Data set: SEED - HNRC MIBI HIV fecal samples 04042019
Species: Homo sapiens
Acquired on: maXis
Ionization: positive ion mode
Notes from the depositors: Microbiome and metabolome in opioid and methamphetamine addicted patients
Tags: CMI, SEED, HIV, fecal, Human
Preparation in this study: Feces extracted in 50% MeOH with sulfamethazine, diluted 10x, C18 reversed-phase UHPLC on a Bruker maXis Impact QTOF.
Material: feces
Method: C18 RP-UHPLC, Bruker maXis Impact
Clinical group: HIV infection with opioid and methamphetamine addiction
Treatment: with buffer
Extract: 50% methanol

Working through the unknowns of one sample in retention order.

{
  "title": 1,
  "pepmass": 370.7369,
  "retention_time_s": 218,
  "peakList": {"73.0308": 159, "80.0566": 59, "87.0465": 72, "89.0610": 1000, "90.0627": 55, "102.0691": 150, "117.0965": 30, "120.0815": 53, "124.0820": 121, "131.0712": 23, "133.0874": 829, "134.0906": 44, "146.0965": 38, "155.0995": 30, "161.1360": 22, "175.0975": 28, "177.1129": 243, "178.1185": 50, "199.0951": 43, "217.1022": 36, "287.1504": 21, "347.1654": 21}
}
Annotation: Fragments with one fitting formula: 120.0815 C8H10N+, 89.0610 C4H9O2+. Commonly read as 89.0610 (polyethylene glycol unit), though other structures fit. No confident formula. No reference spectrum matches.

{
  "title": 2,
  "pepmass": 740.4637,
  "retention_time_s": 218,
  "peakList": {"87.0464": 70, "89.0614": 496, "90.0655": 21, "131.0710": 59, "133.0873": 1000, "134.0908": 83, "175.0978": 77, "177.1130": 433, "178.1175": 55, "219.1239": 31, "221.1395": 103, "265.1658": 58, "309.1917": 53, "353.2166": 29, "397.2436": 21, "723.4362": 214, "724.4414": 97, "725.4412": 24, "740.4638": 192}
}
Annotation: Tentatively HO-PEG16-OH, OCCOCCOCCOCCOCCOCCOCCOCCOCCOCCOCCOCCOCCOCCOCCOCCO (C32H66O17, [M+NH4]+). Likely class: Organooxygen compounds. Confidence 0.69.
Annotated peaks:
- 740.4638 = C32H70NO17+ precursor
- 309.1917 = C14H29O7+
- 265.1658 = C12H25O6+
- 221.1395 = C10H21O5+
- 177.1130 = C8H17O4+
- 175.0978 = C8H15O4+
- 133.0873 = C6H13O3+
- 131.0710 = C6H11O3+
- 89.0614 = C4H9O2+
Candidates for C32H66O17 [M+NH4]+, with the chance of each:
- HO-PEG16-OH, OCCOCCOCCOCCOCCOCCOCCOCCOCCOCCOCCOCCOCCOCCOCCOCCO (69%)
- not listed (31%)

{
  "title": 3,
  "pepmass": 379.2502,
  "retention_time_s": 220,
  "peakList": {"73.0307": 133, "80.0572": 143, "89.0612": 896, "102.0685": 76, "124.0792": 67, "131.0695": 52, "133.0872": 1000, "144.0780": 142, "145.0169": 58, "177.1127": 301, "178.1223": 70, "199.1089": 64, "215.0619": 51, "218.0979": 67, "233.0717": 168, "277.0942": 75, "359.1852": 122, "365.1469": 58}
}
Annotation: Best ion formula, uncertain: C22H35O5+. A better scan would help confirm this. Confidence 0.70.

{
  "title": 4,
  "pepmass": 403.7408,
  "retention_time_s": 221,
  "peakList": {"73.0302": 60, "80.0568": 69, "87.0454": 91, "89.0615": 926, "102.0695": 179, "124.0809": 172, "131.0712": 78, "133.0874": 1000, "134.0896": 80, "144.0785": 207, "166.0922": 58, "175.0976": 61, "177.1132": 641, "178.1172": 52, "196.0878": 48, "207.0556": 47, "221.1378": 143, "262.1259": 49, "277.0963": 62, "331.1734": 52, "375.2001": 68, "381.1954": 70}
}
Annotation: Fragments with one fitting formula: 89.0615 C4H9O2+, 87.0454 C4H7O2+, 73.0302 C3H5O2+. Commonly read as 89.0615 (polyethylene glycol unit), though other structures fit. No confident formula. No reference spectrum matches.

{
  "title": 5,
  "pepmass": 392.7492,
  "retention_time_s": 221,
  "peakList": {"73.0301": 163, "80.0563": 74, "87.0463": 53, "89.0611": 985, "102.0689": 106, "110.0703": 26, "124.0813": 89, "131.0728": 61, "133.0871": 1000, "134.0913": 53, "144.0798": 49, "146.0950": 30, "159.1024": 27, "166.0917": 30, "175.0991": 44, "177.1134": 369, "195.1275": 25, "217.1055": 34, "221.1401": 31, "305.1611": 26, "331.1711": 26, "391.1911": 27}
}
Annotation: Fragments with one fitting formula: 89.0611 C4H9O2+, 73.0301 C3H5O2+. Commonly read as 89.0611 (polyethylene glycol unit), though other structures fit. No confident formula. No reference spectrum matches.

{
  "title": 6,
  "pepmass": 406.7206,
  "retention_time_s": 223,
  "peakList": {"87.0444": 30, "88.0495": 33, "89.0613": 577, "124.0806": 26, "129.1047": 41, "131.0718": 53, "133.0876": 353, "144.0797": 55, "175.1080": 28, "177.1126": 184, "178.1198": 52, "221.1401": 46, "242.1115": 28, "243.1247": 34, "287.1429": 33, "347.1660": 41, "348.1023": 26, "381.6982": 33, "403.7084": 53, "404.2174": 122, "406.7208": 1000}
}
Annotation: Fragments with one fitting formula: 133.0876 C6H13O3+, 89.0613 C4H9O2+, 87.0444 C4H7O2+. Commonly read as 133.0876 (polyethylene glycol unit), 89.0613 (polyethylene glycol unit), though other structures fit. No confident formula. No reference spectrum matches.

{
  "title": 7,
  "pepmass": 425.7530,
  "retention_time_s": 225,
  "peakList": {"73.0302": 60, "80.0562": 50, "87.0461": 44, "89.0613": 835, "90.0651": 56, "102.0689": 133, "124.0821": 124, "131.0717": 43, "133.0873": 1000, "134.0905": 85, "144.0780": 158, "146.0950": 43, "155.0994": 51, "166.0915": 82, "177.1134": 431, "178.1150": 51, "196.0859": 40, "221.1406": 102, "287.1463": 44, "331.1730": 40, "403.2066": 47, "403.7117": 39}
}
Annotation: Fragments with one fitting formula: 89.0613 C4H9O2+, 73.0302 C3H5O2+. Commonly read as 89.0613 (polyethylene glycol unit), though other structures fit. No confident formula. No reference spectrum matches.

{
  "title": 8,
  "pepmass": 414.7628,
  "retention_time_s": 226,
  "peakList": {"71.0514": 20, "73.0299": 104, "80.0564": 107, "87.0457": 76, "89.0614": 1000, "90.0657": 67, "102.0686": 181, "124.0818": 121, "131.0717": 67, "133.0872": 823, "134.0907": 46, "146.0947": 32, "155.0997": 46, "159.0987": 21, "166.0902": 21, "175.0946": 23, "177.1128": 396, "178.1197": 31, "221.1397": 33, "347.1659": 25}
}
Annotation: Fragments with one fitting formula: 89.0614 C4H9O2+, 87.0457 C4H7O2+, 73.0299 C3H5O2+. Commonly read as 89.0614 (polyethylene glycol unit), though other structures fit. No confident formula. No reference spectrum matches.

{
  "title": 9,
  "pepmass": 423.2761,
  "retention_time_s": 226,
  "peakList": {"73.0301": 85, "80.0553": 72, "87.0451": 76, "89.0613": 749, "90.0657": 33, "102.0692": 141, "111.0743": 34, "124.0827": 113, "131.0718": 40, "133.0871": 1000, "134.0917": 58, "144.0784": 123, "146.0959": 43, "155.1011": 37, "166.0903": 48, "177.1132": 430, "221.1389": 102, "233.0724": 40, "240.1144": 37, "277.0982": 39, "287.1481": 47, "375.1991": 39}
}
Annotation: Ranked ion formulas (unconfirmed): C24H39O6+ (score 0.53, explains 67%). The first would be C24H38O6 as [M+H]+. If C24H39O6+: peaks explained: 87.0451 C4H7O2+, 73.0301 C3H5O2+. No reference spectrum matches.

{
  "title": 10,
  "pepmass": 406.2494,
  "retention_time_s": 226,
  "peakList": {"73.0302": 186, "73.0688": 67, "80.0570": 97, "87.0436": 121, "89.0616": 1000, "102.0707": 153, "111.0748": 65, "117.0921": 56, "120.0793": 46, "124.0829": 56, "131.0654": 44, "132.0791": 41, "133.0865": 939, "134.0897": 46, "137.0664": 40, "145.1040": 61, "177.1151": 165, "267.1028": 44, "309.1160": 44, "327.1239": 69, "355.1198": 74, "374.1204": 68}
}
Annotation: Fragments with one fitting formula: 89.0616 C4H9O2+, 87.0436 C4H7O2+, 73.0302 C3H5O2+. Commonly read as 89.0616 (polyethylene glycol unit), though other structures fit. No confident formula. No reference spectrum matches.

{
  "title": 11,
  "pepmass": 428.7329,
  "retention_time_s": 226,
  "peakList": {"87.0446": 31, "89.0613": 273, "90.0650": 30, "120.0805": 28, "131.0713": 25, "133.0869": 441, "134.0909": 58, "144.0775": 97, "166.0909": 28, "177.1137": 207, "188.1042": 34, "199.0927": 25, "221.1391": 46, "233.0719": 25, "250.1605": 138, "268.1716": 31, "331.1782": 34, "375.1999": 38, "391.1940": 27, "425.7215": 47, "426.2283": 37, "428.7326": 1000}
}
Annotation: Fragments with one fitting formula: 89.0613 C4H9O2+, 87.0446 C4H7O2+. Commonly read as 89.0613 (polyethylene glycol unit), though other structures fit. No confident formula. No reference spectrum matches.

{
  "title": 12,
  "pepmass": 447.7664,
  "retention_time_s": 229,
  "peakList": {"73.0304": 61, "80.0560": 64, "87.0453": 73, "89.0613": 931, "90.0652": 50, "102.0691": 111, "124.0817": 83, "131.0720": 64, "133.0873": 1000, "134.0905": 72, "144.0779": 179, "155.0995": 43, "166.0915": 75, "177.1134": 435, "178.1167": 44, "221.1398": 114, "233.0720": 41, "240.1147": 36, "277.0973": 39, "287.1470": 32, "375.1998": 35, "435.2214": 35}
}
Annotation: Fragments with one fitting formula: 131.0720 C6H11O3+, 89.0613 C4H9O2+, 87.0453 C4H7O2+. Commonly read as 89.0613 (polyethylene glycol unit), though other structures fit. No confident formula. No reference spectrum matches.

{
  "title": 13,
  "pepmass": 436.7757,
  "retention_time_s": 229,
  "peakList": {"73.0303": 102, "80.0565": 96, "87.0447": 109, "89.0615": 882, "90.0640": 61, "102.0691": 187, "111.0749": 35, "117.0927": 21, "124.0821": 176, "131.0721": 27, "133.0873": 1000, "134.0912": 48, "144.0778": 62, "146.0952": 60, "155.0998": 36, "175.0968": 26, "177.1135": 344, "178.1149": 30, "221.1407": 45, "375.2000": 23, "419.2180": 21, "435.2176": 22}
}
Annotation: Fragments with one fitting formula: 89.0615 C4H9O2+, 87.0447 C4H7O2+. Commonly read as 89.0615 (polyethylene glycol unit), though other structures fit. No confident formula. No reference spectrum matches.

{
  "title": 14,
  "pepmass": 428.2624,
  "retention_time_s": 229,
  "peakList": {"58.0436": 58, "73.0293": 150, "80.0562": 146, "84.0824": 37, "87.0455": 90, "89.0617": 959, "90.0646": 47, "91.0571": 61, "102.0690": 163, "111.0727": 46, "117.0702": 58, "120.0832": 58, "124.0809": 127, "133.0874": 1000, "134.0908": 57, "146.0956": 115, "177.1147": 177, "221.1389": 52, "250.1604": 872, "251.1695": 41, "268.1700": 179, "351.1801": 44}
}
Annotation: Best ion formula, uncertain: C22H38NO7+. The call may need more than this one scan. Confidence 0.57.
Annotated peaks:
- 268.1700 = C15H24O4+•
- 221.1389 = C10H21O5+
- 177.1147 = C8H17O4+
- 133.0874 = C6H13O3+
- 117.0702 = C9H9+
- 89.0617 = C4H9O2+
- 87.0455 = C4H7O2+
- 73.0293 = C3H5O2+

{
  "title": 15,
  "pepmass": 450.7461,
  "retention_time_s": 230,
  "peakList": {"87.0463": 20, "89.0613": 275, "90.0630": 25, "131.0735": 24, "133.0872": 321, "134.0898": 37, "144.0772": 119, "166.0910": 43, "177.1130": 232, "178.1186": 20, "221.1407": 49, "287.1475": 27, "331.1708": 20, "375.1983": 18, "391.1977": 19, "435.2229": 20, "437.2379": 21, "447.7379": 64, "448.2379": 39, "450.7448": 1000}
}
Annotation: Fragments with one fitting formula: 144.0772 C5H10N3O2+, 89.0613 C4H9O2+. Commonly read as 89.0613 (polyethylene glycol unit), though other structures fit. No confident formula. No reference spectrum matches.
